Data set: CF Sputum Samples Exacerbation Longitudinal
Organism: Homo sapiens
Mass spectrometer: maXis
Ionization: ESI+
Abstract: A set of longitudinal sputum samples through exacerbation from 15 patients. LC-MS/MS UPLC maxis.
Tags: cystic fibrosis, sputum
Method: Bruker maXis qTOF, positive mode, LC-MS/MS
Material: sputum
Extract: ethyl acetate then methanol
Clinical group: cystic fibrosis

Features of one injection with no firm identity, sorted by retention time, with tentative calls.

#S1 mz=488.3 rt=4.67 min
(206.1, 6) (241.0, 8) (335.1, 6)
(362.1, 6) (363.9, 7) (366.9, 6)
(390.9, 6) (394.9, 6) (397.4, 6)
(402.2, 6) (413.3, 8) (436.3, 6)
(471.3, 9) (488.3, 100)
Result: Ion formula C26H43NNaO6+; adduct and structure open. Another ion of the same compound would help confirm this.

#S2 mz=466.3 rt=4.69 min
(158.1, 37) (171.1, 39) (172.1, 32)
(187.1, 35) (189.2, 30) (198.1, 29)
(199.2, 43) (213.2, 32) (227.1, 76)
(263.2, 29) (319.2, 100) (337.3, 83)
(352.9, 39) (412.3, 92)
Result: Tentative composition C26H44NO6+. This scan alone may not settle the call.

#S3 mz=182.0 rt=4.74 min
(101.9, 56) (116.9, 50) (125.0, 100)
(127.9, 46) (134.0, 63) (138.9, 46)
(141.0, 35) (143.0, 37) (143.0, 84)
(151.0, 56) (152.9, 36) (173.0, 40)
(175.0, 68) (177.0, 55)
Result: Reads as inorganic or metal-containing ion. Confidence 0.65.

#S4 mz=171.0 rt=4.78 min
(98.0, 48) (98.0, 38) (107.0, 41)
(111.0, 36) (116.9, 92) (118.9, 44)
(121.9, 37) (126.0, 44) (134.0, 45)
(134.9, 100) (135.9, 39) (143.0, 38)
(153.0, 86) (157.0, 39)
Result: Reads as inorganic or metal-containing ion. This scan alone may not settle the call. Confidence 0.75.

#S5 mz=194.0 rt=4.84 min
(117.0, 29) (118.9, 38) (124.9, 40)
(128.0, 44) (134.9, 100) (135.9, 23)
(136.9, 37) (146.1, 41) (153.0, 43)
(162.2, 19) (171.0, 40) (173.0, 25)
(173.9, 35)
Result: Reads as inorganic or metal-containing ion. Confidence 0.65.

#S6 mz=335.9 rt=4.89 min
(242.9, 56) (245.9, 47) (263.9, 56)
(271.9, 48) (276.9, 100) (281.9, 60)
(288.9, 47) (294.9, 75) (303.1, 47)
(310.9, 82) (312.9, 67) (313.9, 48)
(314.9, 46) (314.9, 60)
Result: Reads as inorganic or metal-containing ion. Confidence 0.65.

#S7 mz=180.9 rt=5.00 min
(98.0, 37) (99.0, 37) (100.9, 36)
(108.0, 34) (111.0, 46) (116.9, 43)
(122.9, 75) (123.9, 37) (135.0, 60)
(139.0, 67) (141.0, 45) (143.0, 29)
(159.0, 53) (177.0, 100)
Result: Reads as inorganic or metal-containing ion. Confidence 0.65.

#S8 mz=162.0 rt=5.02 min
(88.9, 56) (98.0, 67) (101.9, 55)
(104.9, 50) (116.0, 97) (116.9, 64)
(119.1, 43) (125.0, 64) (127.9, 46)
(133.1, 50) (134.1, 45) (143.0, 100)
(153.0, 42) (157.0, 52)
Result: Reads as inorganic or metal-containing ion. Confidence 0.65.

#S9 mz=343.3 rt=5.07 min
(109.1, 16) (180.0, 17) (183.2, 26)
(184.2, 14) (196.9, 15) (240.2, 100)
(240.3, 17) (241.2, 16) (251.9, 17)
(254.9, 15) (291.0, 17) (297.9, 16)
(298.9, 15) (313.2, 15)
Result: Tentative composition C19H39N2O3+.

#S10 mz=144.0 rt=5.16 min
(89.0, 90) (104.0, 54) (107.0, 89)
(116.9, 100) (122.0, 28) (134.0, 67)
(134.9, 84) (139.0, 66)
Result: Reads as inorganic or metal-containing ion. Confidence 0.80.

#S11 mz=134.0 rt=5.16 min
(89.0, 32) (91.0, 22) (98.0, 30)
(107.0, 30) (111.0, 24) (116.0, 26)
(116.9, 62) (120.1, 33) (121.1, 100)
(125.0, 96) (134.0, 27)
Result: Reads as inorganic or metal-containing ion. Confidence 0.80.

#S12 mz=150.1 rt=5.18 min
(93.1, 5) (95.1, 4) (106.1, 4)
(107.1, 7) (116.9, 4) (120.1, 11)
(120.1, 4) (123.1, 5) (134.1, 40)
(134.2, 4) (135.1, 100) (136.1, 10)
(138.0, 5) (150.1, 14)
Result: Tentative composition C10H16N+. Confidence 0.90.

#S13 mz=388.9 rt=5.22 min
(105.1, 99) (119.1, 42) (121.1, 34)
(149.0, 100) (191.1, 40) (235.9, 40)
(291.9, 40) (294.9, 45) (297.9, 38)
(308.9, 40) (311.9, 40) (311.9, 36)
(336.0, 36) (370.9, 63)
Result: Reads as inorganic or metal-containing ion. Confidence 0.65.

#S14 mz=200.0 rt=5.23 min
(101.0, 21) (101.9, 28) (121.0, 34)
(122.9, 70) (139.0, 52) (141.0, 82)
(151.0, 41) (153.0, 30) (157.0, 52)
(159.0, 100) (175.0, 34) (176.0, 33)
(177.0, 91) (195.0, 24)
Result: Reads as inorganic or metal-containing ion. Confidence 0.80.

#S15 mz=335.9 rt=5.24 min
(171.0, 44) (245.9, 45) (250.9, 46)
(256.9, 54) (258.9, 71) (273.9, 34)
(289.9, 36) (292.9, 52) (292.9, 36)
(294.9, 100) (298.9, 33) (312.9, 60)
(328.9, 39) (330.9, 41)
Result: Reads as inorganic or metal-containing ion. Confidence 0.65.
